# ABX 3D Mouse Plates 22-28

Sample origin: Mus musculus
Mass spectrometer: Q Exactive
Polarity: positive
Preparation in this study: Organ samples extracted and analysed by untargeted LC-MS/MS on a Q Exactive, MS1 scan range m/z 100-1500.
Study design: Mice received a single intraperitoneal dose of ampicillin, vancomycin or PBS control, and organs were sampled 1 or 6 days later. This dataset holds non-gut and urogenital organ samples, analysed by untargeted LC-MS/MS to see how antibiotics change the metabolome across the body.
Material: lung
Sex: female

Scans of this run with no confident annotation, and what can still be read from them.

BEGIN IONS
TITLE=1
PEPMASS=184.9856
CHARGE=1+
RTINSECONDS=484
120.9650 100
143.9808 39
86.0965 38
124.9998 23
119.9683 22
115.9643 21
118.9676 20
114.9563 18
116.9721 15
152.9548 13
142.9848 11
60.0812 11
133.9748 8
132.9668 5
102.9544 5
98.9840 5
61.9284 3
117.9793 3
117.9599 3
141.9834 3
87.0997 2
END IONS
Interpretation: Likely inorganic or metal-containing ion.

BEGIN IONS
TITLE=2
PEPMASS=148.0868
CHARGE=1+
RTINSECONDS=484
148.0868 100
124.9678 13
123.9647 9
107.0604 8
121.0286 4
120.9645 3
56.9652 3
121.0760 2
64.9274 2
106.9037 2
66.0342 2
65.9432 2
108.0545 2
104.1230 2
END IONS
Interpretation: Tentative composition C8H10N3+.

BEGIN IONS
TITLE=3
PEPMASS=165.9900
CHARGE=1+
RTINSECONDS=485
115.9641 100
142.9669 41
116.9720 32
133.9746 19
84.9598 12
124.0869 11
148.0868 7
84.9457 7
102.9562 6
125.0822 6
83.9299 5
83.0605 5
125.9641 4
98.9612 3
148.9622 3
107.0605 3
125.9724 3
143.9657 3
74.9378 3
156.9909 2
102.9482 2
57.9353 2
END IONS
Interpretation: Likely inorganic or metal-containing ion.

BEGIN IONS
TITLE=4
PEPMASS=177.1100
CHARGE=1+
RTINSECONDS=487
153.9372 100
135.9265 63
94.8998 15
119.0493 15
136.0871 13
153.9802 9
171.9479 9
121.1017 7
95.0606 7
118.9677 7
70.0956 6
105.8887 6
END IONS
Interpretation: Fragments with one fitting formula: 95.0606 C5H7N2+. No confident formula. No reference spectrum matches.

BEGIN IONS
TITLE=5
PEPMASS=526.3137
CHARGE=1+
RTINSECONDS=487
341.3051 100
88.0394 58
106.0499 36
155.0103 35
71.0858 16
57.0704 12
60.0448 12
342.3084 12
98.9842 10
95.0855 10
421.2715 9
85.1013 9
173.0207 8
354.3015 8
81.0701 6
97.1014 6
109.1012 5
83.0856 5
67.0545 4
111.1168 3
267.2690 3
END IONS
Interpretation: Tentatively the lipid LPS 18:0 (C24H48NO9P, [M+H]+).
Annotated peaks: 57.0704 = C4H9+ | 60.0448 = C2H6NO+ | 71.0858 = C5H11+ | 81.0701 = C6H9+ | 83.0856 = C6H11+ | 85.1013 = C6H13+ | 88.0394 = C3H6NO2+ | 95.0855 = C7H11+ | 97.1014 = C7H13+ | 98.9842 = H4O4P+ | 106.0499 = C3H8NO3+ | 109.1012 = C8H13+ | 155.0103 = C3H8O5P+ | 173.0207 = C3H10O6P+ | 341.3051 = C21H41O3+ | 354.3015 = C21H40NO3+ | 421.2715 = C21H42O6P+

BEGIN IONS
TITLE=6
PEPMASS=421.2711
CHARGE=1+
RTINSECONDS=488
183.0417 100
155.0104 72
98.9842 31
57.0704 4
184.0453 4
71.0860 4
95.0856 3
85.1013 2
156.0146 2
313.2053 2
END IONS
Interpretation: Tentative composition C21H42O6P+.
Annotated peaks: 57.0704 = C4H9+ | 98.9842 = H4O4P+ | 155.0104 = C3H8O5P+ | 183.0417 = C5H12O5P+

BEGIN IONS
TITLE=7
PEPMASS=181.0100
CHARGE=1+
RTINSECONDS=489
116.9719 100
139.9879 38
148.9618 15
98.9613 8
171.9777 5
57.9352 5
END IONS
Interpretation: Likely inorganic or metal-containing ion.

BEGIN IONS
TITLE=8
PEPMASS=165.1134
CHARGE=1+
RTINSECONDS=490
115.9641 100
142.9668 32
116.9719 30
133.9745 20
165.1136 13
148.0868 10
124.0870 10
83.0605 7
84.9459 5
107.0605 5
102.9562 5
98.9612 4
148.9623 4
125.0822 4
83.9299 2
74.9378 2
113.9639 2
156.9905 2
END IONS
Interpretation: Tentative composition C8H13N4+. This scan alone may not settle the call. Much of the strong signal is not assigned to this ion.

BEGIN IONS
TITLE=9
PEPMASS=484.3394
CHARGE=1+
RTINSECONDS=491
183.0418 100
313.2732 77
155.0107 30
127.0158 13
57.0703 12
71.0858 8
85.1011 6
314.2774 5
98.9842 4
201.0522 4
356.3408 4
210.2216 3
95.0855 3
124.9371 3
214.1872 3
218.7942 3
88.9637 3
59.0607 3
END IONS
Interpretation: Tentative composition C23H51NO7P+. Another ion of the same compound would help confirm this.
Annotated peaks: 57.0703 = C4H9+ | 71.0858 = C5H11+ | 85.1011 = C6H13+ | 98.9842 = H4O4P+ | 127.0158 = C2H8O4P+ | 155.0107 = C3H8O5P+ | 183.0418 = C5H12O5P+ | 313.2732 = C19H37O3+

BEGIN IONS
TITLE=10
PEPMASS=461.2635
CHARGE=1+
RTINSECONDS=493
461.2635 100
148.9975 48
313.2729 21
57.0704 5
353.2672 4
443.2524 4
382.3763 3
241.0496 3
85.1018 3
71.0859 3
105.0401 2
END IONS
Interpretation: Tentatively CCCCCCCCCCCCCCCC(=O)OCC(O)COP(=O)(O)OCC or a related isomer (C21H43O7P, [M+Na]+). Class: Glycerophospholipids.
Annotated peaks: 57.0704 = C4H9+ | 71.0859 = C5H11+ | 85.1018 = C6H13+ | 148.9975 = C2H7NaO4P+ | 313.2729 = C19H37O3+ | 353.2672 = C19H38NaO4+ | 443.2524 = C21H41NaO6P+ | 461.2635 = C21H43NaO7P+ precursor
Possible structures for C21H43O7P [M+Na]+ (probability): 54% CCCCCCCCCCCCCCCC(=O)OCC(O)COP(=O)(O)OCC | 24% CCCCCCCCCCCCCCCC(=O)OCC(O)COP(=O)(OC)OC | 22% other

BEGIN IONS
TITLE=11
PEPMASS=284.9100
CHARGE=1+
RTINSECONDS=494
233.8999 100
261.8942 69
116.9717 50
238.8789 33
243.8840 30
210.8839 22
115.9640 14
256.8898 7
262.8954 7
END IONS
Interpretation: Likely inorganic or metal-containing ion.

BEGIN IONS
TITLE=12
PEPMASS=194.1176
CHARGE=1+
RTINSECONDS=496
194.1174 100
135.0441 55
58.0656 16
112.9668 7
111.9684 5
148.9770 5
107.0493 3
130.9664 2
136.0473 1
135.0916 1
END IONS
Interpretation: Composition C11H16NO2+; not identified further. This scan alone may not settle the call.
Annotated peaks: 58.0656 = C3H8N+ | 107.0493 = C7H7O+ | 135.0441 = C8H7O2+ | 194.1174 = C11H16NO2+ precursor
Possible structures for C11H16NO2 [M]+ (probability): 47% (4-carboxyphenyl)methyl-trimethylazanium, C[N+](C)(C)Cc1ccc(C(=O)O)cc1 | 53% other

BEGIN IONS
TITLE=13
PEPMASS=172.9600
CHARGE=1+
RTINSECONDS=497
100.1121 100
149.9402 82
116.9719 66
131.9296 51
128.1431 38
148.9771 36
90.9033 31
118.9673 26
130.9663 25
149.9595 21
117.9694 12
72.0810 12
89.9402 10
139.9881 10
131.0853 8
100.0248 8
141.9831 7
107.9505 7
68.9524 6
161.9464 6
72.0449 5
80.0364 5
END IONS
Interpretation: Likely inorganic or metal-containing ion.

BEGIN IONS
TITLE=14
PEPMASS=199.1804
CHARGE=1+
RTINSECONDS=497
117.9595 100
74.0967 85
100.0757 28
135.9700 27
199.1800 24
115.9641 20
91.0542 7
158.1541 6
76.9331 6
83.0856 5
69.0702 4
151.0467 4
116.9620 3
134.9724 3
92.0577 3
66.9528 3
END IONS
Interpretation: Ion C11H23N2O+, likely [M+H]+ of C11H22N2O; structure open. Much of the strong signal is not assigned to this ion.

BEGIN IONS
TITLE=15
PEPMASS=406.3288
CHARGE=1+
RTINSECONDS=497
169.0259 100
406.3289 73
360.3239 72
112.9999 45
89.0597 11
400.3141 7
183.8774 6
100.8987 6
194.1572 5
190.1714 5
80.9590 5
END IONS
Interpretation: Tentative composition C23H45NNaO3+. This scan alone may not settle the call.
Annotated peaks: 360.3239 = C22H43NNaO+ | 406.3289 = C23H45NNaO3+ precursor
